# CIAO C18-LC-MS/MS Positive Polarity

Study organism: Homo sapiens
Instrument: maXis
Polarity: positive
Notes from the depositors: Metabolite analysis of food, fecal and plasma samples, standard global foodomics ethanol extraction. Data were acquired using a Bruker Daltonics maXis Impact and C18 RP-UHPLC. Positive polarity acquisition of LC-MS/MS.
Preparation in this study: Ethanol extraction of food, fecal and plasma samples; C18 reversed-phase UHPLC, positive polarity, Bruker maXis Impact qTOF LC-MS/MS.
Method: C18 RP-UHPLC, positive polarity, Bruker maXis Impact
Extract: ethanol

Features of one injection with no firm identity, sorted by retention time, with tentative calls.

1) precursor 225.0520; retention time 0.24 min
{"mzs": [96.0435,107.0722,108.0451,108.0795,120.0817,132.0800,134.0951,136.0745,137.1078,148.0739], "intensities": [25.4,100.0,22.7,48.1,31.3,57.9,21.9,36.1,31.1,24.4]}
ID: No formula scored well. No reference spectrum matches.

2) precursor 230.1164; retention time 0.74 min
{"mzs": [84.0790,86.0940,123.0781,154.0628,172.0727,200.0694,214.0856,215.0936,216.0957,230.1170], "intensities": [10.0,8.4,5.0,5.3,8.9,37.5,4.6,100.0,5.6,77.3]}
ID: Best ion formula, uncertain: C14H16NO2+. This spectrum alone may not be enough to confirm it. Estimated probability 0.60.
Peak formulas, by exact mass: 230.1170 = C14H16NO2+ precursor; 215.0936 = C13H13NO2+•; 214.0856 = C13H12NO2+ (loss of CH4); 200.0694 = C12H10NO2+ (loss of C2H6)

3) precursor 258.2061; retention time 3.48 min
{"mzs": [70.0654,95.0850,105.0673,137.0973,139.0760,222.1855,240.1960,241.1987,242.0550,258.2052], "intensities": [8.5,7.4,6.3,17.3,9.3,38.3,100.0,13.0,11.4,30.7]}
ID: The ion is C14H28NO3+. A better scan would help confirm this.
